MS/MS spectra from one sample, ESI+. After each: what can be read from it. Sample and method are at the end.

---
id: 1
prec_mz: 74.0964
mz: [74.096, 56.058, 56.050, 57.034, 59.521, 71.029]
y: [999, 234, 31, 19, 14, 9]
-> Composition C4H12N+; not identified further. Elutes at 6.8 min.

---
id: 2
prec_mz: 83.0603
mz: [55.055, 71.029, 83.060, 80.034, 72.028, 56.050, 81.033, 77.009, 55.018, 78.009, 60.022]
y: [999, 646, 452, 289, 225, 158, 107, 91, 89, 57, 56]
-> Ion C4H7N2+, likely [M+H]+ of C4H6N2; structure open. Elutes at 6.9 min.

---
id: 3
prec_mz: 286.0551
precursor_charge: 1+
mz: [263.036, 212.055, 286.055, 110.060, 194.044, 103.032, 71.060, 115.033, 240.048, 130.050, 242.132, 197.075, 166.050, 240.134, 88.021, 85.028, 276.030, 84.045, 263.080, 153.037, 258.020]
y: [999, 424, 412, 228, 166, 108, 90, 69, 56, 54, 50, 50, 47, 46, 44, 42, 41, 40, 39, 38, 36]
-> Losses from the precursor: C2H2O3 to 212.055. Fragments with one fitting formula: 130.050 C5H8NO3+, 110.060 C6H8NO+, 71.060 C3H7N2+. No confident formula. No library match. Elutes at 6.7 min.

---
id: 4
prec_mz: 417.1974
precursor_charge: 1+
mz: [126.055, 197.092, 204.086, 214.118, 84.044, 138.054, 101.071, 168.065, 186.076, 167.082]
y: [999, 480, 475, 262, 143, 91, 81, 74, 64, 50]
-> Ion C17H29N4O8+, likely [M+H]+ of C17H28N4O8; structure open. Estimated probability 0.81. Elutes at 6.9 min.
Assigned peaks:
84.044 = C4H6NO+
101.071 = C4H9N2O+
126.055 = C6H8NO2+
138.054 = C7H8NO2+
167.082 = C8H11N2O2+
168.065 = C8H10NO3+
186.076 = C8H12NO4+
197.092 = C9H13N2O3+
204.086 = C8H14NO5+
214.118 = C9H16N3O3+

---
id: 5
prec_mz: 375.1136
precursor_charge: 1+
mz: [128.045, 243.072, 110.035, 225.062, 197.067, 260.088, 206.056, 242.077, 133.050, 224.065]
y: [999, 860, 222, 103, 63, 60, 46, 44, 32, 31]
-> [M+H]+ of C13H18N4O9, probably Nc1c(C(=O)NC(CC(=O)O)C(=O)O)ncn1C1OC(CO)C(O)C1O. Likely class: Purine nucleosides. Estimated probability 0.74. Elutes at 6.7 min.
Possible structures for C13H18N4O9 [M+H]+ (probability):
Nc1c(C(=O)NC(CC(=O)O)C(=O)O)ncn1C1OC(CO)C(O)C1O 0.74
none of these 0.26
Assigned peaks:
110.035 = C4H4N3O+
128.045 = C4H6N3O2+
197.067 = C7H9N4O3+ (loss of C6H10O6)
206.056 = C9H8N3O3+ (loss of C4H11NO6)
225.062 = C8H9N4O4+ (loss of C5H10O5)
242.077 = C9H12N3O5+ from *C(=O)c1ncn(C2OC(CO)C(O)C2O)c1N
243.072 = C8H11N4O5+ from *n1cnc(C(=O)NC(CC(=O)O)C(=O)O)c1N
260.088 = C9H14N3O6+ (loss of C4H5NO3)

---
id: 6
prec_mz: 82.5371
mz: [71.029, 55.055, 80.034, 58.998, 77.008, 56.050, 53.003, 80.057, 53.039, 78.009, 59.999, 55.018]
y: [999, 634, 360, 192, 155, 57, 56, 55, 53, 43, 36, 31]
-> No confident formula. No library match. Elutes at 6.8 min.

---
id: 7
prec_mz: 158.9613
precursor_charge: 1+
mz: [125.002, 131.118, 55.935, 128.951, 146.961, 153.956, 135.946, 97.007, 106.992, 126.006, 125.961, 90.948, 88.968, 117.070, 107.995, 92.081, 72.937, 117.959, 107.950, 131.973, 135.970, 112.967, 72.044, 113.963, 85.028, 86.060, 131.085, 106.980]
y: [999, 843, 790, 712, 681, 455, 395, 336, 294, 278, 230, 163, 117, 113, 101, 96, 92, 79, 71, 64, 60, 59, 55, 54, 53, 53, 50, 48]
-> Likely inorganic or metal-containing ion. Estimated probability 0.80. Elutes at 6.8 min.

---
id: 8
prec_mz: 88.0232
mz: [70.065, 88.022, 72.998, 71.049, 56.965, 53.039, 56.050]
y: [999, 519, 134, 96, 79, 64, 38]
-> No confident formula. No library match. Elutes at 6.8 min.

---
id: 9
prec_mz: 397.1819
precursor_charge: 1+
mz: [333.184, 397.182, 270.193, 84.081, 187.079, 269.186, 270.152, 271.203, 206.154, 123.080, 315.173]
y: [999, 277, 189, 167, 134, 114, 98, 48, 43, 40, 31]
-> Tentative composition C16H33N2O5S2+. Estimated probability 0.75. Elutes at 6.9 min.
Assigned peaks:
84.081 = C5H10N+
123.080 = C8H11O+
187.079 = C9H15O2S+
206.154 = C13H20NO+ (loss of C3H13NO4S2)
269.186 = C14H25N2O3+ (loss of C2H8O2S2)
270.152 = C14H24NO2S+ (loss of C2H9NO3S)
333.184 = C15H29N2O4S+ (loss of CH4OS)
397.182 = C16H33N2O5S2+ (precursor)

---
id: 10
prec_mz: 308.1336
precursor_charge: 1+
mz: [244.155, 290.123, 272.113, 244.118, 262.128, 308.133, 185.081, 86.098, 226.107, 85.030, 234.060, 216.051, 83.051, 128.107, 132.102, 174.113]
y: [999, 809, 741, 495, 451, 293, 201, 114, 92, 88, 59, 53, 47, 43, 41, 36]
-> Ion C12H22NO8+, likely [M+H]+ of C12H21NO8; structure open. Likely class: Carboxylic acids and derivatives. Estimated probability 0.97. Elutes at 6.9 min.
Assigned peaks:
128.107 = C7H14NO+ (loss of C5H8O7)
132.102 = C6H14NO2+ (loss of C6H8O6)
185.081 = C9H13O4+ (loss of C3H9NO4)
226.107 = C11H16NO4+ (loss of CH6O4)
234.060 = C8H12NO7+ (loss of C4H10O)
244.118 = C11H18NO5+ (loss of CH2O2 + H2O)
262.128 = C11H20NO6+ (loss of CH2O2)
272.113 = C12H18NO6+ (loss of 2 H2O)
290.123 = C12H20NO7+ (loss of H2O)
308.133 = C12H22NO8+ (precursor)

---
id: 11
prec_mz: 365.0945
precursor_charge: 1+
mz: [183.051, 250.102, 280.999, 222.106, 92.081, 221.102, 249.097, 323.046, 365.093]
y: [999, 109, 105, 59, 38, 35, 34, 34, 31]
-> Tentative composition C14H18N2NaO8+. This ion alone may not settle the call. Elutes at 6.9 min.

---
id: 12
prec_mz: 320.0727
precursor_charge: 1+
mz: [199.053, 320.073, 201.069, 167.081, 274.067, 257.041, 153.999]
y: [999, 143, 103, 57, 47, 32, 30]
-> Candidate ion formulas, none certain: C11H18N3O4S2+ (100% of fragment height). Top candidate: [M+H]+ of C11H17N3O4S2. If C11H18N3O4S2+: main product ions: 274.067 C10H16N3O2S2+, 201.069 C8H13N2O2S+, 199.053 C8H11N2O2S+, 167.081 C8H11N2O2+. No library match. Elutes at 6.8 min.

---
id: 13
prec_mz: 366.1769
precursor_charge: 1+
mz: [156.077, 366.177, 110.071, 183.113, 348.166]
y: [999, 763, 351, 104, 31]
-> Tentatively CC(C)C(NC(=O)C(N)CCC(=O)O)C(=O)NC(Cc1cnc[nH]1)C(=O)O or a related isomer (C16H25N5O6, [M+H-H2O]+). Estimated probability 0.51. Elutes at 6.9 min.
Possible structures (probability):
CC(C)C(NC(=O)C(N)CCC(=O)O)C(=O)NC(Cc1cnc[nH]1)C(=O)O as [M+H-H2O]+ 0.41
CC(C)C(NC(=O)C1CCC(=O)N1)C(=O)NC(Cc1cnc[nH]1)C(=O)O as [M+H]+ (in silico) 0.06
none of these 0.53
Assigned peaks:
110.071 = C5H8N3+
156.077 = C6H10N3O2+
183.113 = C9H15N2O2+ (loss of C7H9N3O3)
366.177 = C16H24N5O5+ (precursor)

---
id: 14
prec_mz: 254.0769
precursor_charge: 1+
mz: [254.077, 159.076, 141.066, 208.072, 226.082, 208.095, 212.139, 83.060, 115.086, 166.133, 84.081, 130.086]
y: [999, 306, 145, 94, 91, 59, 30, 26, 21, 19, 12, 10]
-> Tentative composition C10H12N3O5+. Elutes at 6.9 min.

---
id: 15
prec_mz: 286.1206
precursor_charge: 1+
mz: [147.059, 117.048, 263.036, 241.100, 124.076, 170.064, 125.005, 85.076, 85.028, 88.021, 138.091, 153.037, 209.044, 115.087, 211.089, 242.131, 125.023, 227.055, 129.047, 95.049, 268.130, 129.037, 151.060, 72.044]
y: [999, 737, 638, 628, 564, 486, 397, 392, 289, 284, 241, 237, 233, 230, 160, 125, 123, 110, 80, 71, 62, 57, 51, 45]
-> Losses from the precursor: CO2 to 242.131, CH3NO to 241.100, C2H5NO2 to 211.089. Fragments with one fitting formula: 138.091 C8H12NO+, 125.023 C6H5O3+, 124.076 C7H10NO+, 115.087 C5H11N2O+, 95.049 C6H7O+, 85.076 C4H9N2+, 85.028 C4H5O2+. No confident formula. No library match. Elutes at 6.9 min.

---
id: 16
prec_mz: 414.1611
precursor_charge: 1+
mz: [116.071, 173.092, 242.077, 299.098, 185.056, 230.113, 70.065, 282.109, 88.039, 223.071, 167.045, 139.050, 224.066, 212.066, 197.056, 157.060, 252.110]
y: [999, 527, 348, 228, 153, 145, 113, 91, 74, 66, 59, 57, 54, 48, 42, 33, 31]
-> Ion C16H24N5O8+, likely [M+H]+ of C16H23N5O8; structure open. Estimated probability 0.74. Elutes at 6.7 min.
Assigned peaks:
70.065 = C4H8N+
88.039 = C3H6NO2+
116.071 = C5H10NO2+
139.050 = C6H7N2O2+
167.045 = C7H7N2O3+
173.092 = C7H13N2O3+
185.056 = C7H9N2O4+
197.056 = C8H9N2O4+
212.066 = C8H10N3O4+
223.071 = C10H11N2O4+ (loss of C6H13N3O4)
224.066 = C9H10N3O4+ (loss of C7H14N2O4)
230.113 = C9H16N3O4+ (loss of C7H8N2O4)
242.077 = C9H12N3O5+ (loss of C7H12N2O3)
282.109 = C12H16N3O5+ (loss of C4H8N2O3)
299.098 = C11H15N4O6+ (loss of C5H9NO2)

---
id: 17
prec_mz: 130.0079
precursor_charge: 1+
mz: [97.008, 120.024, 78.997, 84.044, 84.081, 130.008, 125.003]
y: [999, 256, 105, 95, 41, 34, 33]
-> Reads as aluminium adduct ion (AlC3H5NO3+). Estimated probability 0.52. Elutes at 6.8 min.

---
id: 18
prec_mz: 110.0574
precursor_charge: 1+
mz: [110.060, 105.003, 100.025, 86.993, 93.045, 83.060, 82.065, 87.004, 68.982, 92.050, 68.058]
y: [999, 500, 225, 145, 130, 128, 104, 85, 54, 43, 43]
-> No confident formula. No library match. Elutes at 6.9 min.

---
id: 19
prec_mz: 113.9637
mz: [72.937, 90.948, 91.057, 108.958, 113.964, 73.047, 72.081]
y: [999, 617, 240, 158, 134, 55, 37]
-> Reads as iron adduct ion (FeC2H4NO+). Estimated probability 0.97. Elutes at 6.8 min.

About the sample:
Species: Homo sapiens
Preparation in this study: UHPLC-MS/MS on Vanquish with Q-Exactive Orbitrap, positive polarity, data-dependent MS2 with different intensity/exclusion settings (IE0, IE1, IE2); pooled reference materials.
Run details: material: meconium; method: LC-MS/MS positive, data-dependent MS2 setting IE0
Data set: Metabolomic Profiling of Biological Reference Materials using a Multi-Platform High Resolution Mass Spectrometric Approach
